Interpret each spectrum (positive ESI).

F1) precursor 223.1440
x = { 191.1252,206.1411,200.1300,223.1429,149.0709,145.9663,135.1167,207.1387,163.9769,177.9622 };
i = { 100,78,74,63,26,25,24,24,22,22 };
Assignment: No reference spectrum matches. No confident formula. Retention 13.4 min.

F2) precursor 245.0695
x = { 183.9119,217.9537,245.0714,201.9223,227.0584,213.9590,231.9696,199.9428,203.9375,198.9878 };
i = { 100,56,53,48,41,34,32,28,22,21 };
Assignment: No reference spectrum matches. No confident formula. Mass differences fit H2O to 227.0584. Retention 9.0 min.

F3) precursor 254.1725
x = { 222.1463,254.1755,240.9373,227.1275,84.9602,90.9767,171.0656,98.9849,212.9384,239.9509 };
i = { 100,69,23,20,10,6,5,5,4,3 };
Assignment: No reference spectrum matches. No confident formula. Mass differences fit CH4O to 222.1463. Retention 10.0 min.

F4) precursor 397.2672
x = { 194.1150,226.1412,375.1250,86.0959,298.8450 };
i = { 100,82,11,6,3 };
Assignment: Tentative composition C19H38N2NaO5+. (p = 0.62). Retention 7.3 min.
Annotated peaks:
  86.0959: C5H12N+
  194.1150: C9H17NNaO2+
  226.1412: C10H21NNaO3+ loss of C9H17NO2

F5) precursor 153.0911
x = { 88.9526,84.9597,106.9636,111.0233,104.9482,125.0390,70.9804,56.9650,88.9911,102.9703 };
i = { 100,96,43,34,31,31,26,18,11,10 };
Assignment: Tentative composition C9H13O2+. This spectrum alone may not be enough to confirm it. Much of the strong signal is not assigned to this ion. Retention 10.7 min.

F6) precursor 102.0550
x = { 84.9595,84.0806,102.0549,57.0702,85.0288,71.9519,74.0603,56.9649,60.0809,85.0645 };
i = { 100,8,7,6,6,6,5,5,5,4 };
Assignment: Ion formula C4H8NO2+; adduct and structure open. Much of the strong signal is not assigned to this ion. Retention 4.7 min.

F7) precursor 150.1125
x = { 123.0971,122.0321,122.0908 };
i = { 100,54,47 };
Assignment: Ion formula C6H16NO3+; adduct and structure open. Retention 16.0 min.

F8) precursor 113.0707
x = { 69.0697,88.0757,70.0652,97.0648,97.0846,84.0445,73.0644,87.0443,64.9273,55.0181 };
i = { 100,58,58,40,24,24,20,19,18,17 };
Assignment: Tentative composition C5H9N2O+. Retention 5.2 min.

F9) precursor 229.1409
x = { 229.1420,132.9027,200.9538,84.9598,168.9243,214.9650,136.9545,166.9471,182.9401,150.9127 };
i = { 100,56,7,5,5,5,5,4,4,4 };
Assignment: Tentative composition C10H22NaO4+. This ion alone may not settle the call. Retention 10.4 min.

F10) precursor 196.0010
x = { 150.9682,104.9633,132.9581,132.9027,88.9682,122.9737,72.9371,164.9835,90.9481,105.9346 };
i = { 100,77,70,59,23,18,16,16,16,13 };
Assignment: Likely inorganic or metal-containing ion. (p = 0.80). Retention 13.1 min.

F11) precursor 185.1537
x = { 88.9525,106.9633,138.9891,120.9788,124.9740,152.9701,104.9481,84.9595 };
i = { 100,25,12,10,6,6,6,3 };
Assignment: Tentative composition C11H21O2+. Much of the strong signal is not assigned to this ion. Retention 11.2 min.

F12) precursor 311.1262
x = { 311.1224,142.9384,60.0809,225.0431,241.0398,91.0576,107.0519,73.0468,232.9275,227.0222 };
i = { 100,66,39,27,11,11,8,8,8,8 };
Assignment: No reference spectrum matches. No confident formula. Retention 14.5 min.

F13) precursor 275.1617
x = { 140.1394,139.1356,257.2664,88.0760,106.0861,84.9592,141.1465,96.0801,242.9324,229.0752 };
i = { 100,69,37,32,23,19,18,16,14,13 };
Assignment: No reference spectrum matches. No confident formula. Retention 12.7 min.

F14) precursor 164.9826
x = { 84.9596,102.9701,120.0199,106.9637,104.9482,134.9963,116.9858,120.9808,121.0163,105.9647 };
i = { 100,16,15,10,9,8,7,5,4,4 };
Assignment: Likely inorganic or metal-containing ion. (p = 0.80). Retention 11.0 min.

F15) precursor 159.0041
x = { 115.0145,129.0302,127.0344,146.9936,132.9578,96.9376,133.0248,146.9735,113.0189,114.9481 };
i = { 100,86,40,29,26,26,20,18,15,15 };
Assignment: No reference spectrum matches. No confident formula. Mass differences fit CO2 to 115.0145. Retention 8.4 min.

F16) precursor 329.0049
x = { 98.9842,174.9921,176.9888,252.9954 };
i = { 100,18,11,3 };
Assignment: Ion formula C9H19Cl3O4P+; adduct and structure open. Class: Organic phosphoric acids and derivatives. The selected precursor is its M+2 isotope peak. (p = 0.92). Retention 12.4 min.

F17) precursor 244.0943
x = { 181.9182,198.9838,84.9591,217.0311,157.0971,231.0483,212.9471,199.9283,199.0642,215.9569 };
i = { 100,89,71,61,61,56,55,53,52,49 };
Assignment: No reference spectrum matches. No confident formula. Retention 11.2 min.

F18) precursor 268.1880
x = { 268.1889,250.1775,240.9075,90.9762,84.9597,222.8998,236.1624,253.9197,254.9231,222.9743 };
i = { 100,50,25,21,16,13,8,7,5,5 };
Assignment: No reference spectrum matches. No confident formula. Mass differences fit H2O to 250.1775, CH4O to 236.1624. Retention 11.9 min.

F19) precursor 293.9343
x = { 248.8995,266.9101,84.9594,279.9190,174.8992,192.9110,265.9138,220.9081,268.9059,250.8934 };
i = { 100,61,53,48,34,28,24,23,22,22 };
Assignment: Likely inorganic or metal-containing ion. (p = 0.80). Retention 8.1 min.

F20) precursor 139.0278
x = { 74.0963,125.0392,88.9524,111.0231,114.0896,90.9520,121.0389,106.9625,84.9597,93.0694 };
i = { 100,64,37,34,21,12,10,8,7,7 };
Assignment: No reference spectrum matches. No confident formula. Retention 11.4 min.

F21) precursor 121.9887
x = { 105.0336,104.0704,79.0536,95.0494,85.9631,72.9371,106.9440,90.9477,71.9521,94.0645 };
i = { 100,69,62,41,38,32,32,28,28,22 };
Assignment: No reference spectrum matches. No confident formula. Retention 4.8 min.

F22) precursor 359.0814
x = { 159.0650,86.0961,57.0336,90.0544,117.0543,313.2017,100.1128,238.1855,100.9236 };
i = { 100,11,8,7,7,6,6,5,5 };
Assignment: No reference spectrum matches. No confident formula. Retention 7.5 min.

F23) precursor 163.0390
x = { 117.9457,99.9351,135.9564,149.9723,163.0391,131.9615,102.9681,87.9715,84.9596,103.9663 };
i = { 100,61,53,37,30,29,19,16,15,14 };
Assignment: Likely inorganic or metal-containing ion. (p = 0.80). Retention 14.0 min.

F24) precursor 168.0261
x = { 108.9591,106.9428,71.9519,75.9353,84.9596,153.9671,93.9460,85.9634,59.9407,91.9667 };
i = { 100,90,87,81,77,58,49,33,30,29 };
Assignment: Likely inorganic or metal-containing ion. (p = 0.80). Retention 12.2 min.

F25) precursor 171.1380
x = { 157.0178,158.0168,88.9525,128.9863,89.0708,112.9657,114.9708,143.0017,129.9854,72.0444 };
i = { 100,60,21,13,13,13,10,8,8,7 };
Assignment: Tentative composition C10H19O2+. This spectrum alone may not be enough to confirm it. Much of the strong signal is not assigned to this ion. Retention 10.2 min.

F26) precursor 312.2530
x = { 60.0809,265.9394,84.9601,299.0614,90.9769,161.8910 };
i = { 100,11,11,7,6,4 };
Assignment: Tentative composition C18H34NO3+. (p = 0.51). Retention 13.1 min.
Annotated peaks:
  60.0809: C3H10N+

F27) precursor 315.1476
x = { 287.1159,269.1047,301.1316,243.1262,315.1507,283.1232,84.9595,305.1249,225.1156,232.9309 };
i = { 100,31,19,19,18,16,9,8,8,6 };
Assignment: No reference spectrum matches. No confident formula. Mass differences fit C2H4 to 287.1159, C2H6O to 269.1047. Retention 12.2 min.

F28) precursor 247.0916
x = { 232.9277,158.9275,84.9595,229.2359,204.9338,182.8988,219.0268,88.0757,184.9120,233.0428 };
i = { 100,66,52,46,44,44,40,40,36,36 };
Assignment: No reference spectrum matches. No confident formula. Retention 10.6 min.

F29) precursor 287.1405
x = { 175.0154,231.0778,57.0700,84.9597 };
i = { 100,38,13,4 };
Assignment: Tentative composition C14H24O4P+. (p = 0.64). Retention 12.8 min.
Annotated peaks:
  57.0700: C4H9+
  175.0154: C6H8O4P+ loss of C8H16
  231.0778: C10H16O4P+ loss of C4H8
Ranked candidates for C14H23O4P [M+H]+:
  dibutyl phenyl phosphate, CCCCOP(=O)(OCCCC)Oc1ccccc1, p=0.38
  none of these, p=0.62

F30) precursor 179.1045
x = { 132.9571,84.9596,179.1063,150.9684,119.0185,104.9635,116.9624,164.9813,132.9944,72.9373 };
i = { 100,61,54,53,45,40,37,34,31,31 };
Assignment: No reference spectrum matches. No confident formula. Retention 12.6 min.

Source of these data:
Organism: Mus musculus
Mass spectrometer: Q Exactive HF
Study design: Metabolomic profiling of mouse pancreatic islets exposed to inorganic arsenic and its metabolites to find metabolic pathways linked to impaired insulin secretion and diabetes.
Material: pancreatic islets
Dataset: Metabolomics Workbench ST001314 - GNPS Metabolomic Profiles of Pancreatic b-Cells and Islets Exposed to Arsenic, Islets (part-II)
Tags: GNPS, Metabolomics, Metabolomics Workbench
